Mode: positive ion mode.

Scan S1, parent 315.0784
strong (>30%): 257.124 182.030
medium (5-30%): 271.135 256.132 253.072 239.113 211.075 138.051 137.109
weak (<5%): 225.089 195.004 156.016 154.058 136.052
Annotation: Tentative composition C10H16N2NaO8+. A better scan would help confirm this. Much of the strong signal is not assigned to this ion. Eluted at 2.1 min.

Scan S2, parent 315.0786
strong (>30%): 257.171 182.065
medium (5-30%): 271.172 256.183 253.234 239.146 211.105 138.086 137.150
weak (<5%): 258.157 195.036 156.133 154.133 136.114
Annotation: Tentative composition C10H16N2NaO8+. A better scan would help confirm this. Much of the strong signal is not assigned to this ion. Eluted at 2.2 min.

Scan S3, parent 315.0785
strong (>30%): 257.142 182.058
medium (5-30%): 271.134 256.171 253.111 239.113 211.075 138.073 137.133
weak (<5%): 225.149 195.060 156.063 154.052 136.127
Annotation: Tentative composition C10H16N2NaO8+. A better scan would help confirm this. Much of the strong signal is not assigned to this ion. Eluted at 1.9 min.

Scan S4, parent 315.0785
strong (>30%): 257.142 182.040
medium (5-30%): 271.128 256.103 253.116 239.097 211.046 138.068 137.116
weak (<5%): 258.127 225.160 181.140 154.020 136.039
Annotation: Tentative composition C10H16N2NaO8+. A better scan would help confirm this. Much of the strong signal is not assigned to this ion. Eluted at 2.2 min.

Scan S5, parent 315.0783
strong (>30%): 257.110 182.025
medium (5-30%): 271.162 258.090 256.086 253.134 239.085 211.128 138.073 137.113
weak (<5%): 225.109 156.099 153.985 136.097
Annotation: Ion formula C10H16N2NaO8+; adduct and structure open. A better scan would help confirm this. Much of the strong signal is not assigned to this ion. Eluted at 2.0 min.

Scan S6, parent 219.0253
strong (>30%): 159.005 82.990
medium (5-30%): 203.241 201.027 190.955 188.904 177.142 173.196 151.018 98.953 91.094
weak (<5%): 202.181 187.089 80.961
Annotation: Reads as inorganic or metal-containing ion. A better scan would help confirm this. (p = 0.75). Eluted at 2.0 min.

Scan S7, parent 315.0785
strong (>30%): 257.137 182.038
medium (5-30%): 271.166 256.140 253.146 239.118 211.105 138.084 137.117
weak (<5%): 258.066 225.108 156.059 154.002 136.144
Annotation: Tentative composition C10H16N2NaO8+. A better scan would help confirm this. Much of the strong signal is not assigned to this ion. Eluted at 2.1 min.

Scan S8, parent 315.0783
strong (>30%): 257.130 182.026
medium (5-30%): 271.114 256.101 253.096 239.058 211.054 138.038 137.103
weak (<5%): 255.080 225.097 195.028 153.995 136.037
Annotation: Tentative composition C10H16N2NaO8+. A better scan would help confirm this. Much of the strong signal is not assigned to this ion. Eluted at 2.1 min.

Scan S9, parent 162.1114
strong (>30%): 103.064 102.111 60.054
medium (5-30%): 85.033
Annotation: Tentative composition C7H16NO3+. A better scan would help confirm this. Eluted at 2.0 min.

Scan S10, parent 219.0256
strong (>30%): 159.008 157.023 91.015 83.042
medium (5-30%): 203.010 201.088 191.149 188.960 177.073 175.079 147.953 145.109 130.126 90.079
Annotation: Reads as inorganic or metal-containing ion. A better scan would help confirm this. (p = 0.77). Eluted at 2.1 min.

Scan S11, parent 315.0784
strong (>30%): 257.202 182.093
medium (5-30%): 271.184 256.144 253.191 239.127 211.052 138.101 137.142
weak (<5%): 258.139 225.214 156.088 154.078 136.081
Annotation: Ion formula C10H16N2NaO8+; adduct and structure open. A better scan would help confirm this. Much of the strong signal is not assigned to this ion. Eluted at 2.0 min.

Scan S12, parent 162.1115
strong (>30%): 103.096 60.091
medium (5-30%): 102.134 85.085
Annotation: Ion formula C7H16NO3+; adduct and structure open. A better scan would help confirm this. Much of the strong signal is not assigned to this ion. Eluted at 1.9 min.

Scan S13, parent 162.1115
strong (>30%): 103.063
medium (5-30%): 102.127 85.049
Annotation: Tentative composition C7H16NO3+. A better scan would help confirm this. (p = 0.73). Eluted at 2.1 min.

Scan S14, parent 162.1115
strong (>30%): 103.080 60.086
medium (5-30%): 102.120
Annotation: Tentative composition C7H16NO3+. A better scan would help confirm this. Much of the strong signal is not assigned to this ion. Eluted at 2.1 min.

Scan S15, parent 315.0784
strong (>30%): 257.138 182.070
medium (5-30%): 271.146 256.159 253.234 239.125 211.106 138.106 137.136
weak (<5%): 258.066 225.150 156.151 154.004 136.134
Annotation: Tentative composition C10H16N2NaO8+. A better scan would help confirm this. Much of the strong signal is not assigned to this ion. Eluted at 2.1 min.

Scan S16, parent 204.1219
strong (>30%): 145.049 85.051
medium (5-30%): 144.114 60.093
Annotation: Ion formula C9H18NO4+; adduct and structure open. A better scan would help confirm this. (p = 0.92). Eluted at 2.0 min.
Fragment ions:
  145.049 C6H9O4+ (C3H9N lost)

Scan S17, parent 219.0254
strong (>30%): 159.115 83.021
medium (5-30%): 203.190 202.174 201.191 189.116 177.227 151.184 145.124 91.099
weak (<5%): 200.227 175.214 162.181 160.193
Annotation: Reads as inorganic or metal-containing ion. A better scan would help confirm this. (p = 0.75). Eluted at 2.0 min.

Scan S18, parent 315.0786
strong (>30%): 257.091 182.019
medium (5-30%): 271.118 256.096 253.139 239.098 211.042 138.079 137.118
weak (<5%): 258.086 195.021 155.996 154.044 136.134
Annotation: Tentative composition C10H16N2NaO8+. A better scan would help confirm this. Much of the strong signal is not assigned to this ion. Eluted at 2.1 min.

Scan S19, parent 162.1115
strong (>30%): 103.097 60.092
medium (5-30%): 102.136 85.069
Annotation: Tentative composition C7H16NO3+. A better scan would help confirm this. Much of the strong signal is not assigned to this ion. Eluted at 2.0 min.

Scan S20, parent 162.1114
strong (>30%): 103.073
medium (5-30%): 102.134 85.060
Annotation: Tentative composition C7H16NO3+. A better scan would help confirm this. Much of the strong signal is not assigned to this ion. Eluted at 2.1 min.

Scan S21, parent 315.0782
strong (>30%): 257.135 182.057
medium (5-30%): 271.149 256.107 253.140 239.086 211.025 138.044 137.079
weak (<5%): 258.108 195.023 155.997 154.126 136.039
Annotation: Tentative composition C10H16N2NaO8+. A better scan would help confirm this. Much of the strong signal is not assigned to this ion. Eluted at 2.0 min.

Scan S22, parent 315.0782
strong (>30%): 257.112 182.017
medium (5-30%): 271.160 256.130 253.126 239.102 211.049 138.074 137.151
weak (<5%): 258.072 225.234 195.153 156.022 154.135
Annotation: Tentative composition C10H16N2NaO8+. A better scan would help confirm this. Much of the strong signal is not assigned to this ion. Eluted at 2.0 min.

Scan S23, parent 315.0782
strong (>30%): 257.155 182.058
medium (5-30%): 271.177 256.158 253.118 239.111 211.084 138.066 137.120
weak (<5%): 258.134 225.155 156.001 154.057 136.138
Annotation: Tentative composition C10H16N2NaO8+. A better scan would help confirm this. Much of the strong signal is not assigned to this ion. Eluted at 2.0 min.

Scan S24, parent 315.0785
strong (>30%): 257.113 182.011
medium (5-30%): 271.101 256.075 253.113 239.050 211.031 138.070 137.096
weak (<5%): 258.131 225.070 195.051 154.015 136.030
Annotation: Tentative composition C10H16N2NaO8+. A better scan would help confirm this. Much of the strong signal is not assigned to this ion. Eluted at 1.9 min.

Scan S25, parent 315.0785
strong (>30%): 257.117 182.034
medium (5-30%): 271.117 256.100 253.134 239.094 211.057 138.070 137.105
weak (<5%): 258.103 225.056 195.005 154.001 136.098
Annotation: Tentative composition C10H16N2NaO8+. A better scan would help confirm this. Much of the strong signal is not assigned to this ion. Eluted at 2.1 min.

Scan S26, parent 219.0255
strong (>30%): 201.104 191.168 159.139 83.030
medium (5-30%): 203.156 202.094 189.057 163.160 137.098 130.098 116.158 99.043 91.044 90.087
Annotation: Reads as inorganic or metal-containing ion. A better scan would help confirm this. (p = 0.75). Eluted at 2.1 min.

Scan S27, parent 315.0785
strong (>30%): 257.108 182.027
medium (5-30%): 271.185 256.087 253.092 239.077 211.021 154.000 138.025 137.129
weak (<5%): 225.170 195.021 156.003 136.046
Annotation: Tentative composition C10H16N2NaO8+. A better scan would help confirm this. Much of the strong signal is not assigned to this ion. Eluted at 2.1 min.

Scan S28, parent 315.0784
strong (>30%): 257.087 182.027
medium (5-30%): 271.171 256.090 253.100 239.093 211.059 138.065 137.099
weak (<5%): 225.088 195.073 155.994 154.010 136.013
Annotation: [M+Na]+ of C10H16N2O8, probably EDTA, O=C(O)CN(CCN(CC(=O)O)CC(=O)O)CC(=O)O. A better scan would help confirm this. (p = 0.71). Eluted at 2.0 min.
Fragment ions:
  211.059 C8H12NaO5+
  154.010 C4H5NNaO4+
Possible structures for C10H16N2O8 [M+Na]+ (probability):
  EDTA, O=C(O)CN(CCN(CC(=O)O)CC(=O)O)CC(=O)O 0.71
  none of these 0.29

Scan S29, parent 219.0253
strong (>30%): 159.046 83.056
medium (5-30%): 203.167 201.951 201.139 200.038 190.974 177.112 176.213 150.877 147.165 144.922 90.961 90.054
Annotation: Reads as inorganic or metal-containing ion. A better scan would help confirm this. (p = 0.75). Eluted at 2.0 min.

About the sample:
Species: Homo sapiens
Mass spectrometer: LTQ Orbitrap Velos (Thermo Scientific)
Material: maternal plasma
Title: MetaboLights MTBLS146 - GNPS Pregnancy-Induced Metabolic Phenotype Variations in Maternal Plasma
